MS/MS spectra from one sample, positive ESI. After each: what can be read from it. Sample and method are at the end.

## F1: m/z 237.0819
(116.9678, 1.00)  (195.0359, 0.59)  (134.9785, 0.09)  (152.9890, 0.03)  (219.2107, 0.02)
Reads as calcium adduct ion (CaC8H21O3S+). (p = 0.93). Observed at 23.6 min.

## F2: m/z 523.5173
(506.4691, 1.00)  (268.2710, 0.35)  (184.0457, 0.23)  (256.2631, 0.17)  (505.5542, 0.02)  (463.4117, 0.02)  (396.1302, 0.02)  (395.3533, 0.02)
The ion is C33H67N2O2+. A better scan would help confirm this. Much of the strong signal is not assigned to this ion. Observed at 23.7 min.

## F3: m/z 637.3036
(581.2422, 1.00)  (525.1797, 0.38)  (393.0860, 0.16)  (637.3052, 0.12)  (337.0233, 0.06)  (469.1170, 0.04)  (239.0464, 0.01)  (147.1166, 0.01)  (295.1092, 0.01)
Neutral losses: C4H8 to 581.2422. Tentative formulas, best first: C27H50NaO15+, score 0.47. Observed at 23.7 min.

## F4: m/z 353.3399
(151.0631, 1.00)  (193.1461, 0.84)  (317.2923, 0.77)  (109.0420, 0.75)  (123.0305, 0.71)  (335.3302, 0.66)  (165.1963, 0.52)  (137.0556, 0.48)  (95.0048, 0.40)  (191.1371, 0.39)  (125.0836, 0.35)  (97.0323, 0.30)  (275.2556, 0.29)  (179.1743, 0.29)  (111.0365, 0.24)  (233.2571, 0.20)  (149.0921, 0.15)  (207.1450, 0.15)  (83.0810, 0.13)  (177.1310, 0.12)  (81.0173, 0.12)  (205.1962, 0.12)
The ion is C23H45O2+. A better scan would help confirm this. Much of the strong signal is not assigned to this ion. Observed at 23.8 min.

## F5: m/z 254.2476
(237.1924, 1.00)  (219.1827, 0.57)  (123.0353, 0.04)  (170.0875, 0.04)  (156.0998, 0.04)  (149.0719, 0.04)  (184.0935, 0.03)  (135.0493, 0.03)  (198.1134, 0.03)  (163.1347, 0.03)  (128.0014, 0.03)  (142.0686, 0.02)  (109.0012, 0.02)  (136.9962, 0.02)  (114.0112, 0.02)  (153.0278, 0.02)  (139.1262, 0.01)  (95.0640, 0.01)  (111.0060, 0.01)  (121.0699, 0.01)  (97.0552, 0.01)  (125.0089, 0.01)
The ion is C16H32NO+. A better scan would help confirm this. Much of the strong signal is not assigned to this ion. Observed at 23.8 min.

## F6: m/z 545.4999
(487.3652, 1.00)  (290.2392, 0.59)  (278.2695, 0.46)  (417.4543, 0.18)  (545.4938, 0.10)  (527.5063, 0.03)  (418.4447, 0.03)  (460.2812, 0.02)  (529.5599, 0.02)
The ion is C33H66N2NaO2+. This ion alone may not settle the call. Much of the strong signal is not assigned to this ion. Observed at 23.9 min.

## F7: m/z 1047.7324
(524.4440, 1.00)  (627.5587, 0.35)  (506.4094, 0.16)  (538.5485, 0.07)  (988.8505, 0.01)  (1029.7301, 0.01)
The ion is C52H109N2O14P2+. A better scan would help confirm this. Much of the strong signal is not assigned to this ion. Observed at 23.9 min.

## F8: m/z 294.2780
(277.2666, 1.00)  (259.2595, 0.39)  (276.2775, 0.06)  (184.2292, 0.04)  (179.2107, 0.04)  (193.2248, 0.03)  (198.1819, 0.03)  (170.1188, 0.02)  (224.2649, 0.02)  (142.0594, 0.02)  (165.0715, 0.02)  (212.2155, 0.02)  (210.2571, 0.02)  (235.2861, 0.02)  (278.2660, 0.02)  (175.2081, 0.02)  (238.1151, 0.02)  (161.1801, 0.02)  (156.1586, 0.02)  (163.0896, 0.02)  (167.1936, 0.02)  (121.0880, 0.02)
The ion is C19H36NO+. A better scan would help confirm this. Much of the strong signal is not assigned to this ion. Observed at 23.9 min.

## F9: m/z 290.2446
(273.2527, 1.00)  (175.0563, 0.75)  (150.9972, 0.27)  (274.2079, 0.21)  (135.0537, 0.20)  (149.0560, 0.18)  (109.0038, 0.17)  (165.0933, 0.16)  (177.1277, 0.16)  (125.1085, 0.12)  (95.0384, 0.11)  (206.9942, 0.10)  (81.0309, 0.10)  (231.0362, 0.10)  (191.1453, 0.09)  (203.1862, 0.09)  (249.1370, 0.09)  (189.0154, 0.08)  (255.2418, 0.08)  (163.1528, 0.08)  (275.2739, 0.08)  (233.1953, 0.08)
Ion formula probably C17H33NNaO+. This ion alone may not settle the call. Much of the strong signal is not assigned to this ion. Observed at 24.2 min.

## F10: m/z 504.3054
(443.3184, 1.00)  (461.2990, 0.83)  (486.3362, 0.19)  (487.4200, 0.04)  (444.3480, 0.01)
The ion is C23H48NNaO7P+. A better scan would help confirm this. Observed at 24.3 min.

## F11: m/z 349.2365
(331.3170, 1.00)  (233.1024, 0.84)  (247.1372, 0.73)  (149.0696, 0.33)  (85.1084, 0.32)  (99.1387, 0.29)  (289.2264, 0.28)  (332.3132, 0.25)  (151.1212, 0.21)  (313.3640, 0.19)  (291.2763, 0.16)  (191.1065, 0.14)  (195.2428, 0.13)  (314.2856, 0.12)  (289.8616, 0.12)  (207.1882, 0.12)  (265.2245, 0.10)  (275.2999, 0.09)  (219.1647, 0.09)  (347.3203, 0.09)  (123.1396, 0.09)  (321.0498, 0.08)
The ion is C21H33O4+. A better scan would help confirm this. Much of the strong signal is not assigned to this ion. Observed at 24.4 min.

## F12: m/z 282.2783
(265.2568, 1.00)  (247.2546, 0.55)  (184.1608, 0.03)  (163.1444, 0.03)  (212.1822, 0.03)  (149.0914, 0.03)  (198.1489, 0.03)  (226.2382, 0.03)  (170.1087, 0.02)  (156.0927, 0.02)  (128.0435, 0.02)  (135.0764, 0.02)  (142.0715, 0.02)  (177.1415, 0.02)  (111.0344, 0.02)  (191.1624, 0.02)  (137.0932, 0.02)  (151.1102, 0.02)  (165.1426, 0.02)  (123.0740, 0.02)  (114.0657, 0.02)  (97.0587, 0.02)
The ion is C18H36NO+. A better scan would help confirm this. Much of the strong signal is not assigned to this ion. Observed at 24.4 min.

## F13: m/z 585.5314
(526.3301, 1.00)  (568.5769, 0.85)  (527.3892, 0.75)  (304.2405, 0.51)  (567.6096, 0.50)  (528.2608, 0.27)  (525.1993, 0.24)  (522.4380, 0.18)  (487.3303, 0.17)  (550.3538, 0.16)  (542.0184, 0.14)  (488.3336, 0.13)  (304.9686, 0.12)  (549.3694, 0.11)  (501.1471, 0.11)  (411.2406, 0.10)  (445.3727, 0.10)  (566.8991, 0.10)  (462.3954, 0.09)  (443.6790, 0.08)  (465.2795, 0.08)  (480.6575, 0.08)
The ion is C36H70N2NaO2+. This ion alone may not settle the call. Much of the strong signal is not assigned to this ion. Observed at 24.4 min.

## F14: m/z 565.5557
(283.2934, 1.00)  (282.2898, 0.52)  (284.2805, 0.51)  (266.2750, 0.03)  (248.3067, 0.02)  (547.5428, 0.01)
Ion formula probably C36H71N2O2+. The selected precursor is its M+2 isotope peak. Observed at 24.5 min.

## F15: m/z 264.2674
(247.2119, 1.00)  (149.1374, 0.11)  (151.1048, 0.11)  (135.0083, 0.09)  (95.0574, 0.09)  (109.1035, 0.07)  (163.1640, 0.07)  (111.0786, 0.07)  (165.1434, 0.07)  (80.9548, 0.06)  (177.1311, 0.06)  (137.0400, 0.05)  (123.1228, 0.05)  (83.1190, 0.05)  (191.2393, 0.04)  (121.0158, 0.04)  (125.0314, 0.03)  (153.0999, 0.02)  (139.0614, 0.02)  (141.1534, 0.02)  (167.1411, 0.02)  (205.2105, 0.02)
Ion formula probably C18H34N+. This ion alone may not settle the call. Much of the strong signal is not assigned to this ion. Observed at 24.7 min.

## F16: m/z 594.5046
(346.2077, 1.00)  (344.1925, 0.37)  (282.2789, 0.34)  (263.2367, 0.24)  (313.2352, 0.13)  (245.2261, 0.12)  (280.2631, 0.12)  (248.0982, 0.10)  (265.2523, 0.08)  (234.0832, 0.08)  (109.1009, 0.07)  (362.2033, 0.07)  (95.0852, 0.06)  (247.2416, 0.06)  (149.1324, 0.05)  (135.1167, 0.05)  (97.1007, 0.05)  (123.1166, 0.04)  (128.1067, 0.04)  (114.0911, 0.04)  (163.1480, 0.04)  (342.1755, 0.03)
Small ions: 149.1324 C11H17+, 109.1009 C8H13+, 95.0852 C7H11+. Observed at 24.7 min.

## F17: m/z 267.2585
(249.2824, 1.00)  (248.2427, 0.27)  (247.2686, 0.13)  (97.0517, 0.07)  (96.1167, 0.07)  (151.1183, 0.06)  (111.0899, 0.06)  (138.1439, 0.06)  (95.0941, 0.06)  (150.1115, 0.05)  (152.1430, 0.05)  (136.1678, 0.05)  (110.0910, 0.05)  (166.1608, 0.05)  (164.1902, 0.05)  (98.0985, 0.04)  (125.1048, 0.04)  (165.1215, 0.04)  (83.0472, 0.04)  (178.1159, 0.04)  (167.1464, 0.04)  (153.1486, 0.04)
No annotation. Observed at 24.7 min.

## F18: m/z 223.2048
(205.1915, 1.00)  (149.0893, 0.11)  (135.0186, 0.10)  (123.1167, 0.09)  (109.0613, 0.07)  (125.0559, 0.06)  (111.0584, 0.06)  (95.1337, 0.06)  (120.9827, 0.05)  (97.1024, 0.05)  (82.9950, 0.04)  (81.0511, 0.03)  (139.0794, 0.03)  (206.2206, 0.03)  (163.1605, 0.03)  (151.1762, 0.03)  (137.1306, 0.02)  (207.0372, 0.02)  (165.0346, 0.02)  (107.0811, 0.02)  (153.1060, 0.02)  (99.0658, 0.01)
Ion formula probably C15H27O+. Observed at 24.8 min.

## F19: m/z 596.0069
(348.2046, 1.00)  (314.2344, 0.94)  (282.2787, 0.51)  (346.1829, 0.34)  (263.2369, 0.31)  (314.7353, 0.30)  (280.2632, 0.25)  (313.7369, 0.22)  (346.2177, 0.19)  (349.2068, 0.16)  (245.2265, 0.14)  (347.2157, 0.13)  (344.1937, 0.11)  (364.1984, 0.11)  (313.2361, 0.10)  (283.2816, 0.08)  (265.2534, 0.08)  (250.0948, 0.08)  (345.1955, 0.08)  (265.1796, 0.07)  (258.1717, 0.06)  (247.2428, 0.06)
No confident match or formula. Observed at 24.9 min.

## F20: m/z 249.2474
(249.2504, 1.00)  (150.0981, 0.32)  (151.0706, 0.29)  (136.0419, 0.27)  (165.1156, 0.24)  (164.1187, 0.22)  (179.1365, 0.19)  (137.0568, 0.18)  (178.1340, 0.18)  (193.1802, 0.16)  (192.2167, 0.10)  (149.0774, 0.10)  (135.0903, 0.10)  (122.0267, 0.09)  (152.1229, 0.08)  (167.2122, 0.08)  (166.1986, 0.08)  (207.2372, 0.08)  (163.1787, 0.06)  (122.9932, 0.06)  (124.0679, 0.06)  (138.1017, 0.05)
Neutral losses: C2H2O to 207.2372. Observed at 24.9 min.

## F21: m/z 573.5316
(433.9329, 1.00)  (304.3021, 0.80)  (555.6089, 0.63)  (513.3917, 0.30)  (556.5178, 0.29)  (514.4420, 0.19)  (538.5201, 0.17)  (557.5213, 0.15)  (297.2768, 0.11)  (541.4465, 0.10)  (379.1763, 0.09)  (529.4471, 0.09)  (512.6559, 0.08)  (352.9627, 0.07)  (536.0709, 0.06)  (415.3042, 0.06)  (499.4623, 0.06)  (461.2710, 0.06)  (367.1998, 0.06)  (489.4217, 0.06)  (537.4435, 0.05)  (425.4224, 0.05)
The ion is C35H70N2NaO2+. This ion alone may not settle the call. Observed at 25.2 min.

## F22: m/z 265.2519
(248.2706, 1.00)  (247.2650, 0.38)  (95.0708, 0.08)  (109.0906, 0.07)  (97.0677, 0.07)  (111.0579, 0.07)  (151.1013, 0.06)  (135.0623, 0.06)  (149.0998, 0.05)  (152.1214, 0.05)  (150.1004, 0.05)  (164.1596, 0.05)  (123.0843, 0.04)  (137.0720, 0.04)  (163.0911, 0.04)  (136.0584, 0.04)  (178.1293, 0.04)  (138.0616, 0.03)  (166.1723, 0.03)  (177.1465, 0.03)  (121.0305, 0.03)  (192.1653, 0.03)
Ion formula probably C18H33O+. A better scan would help confirm this. Observed at 25.4 min.

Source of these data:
Source: Homo sapiens
Instrument: LTQ Orbitrap Velos
Study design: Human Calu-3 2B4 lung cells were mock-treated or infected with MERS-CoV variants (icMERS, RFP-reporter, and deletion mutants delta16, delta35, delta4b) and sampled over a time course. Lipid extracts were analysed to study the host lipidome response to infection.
Sample metadata: material: Calu-3 2B4 cells; treatment: MERS-CoV expressing RFP infection; method: lipidomics, positive mode; time: 7 hours
Data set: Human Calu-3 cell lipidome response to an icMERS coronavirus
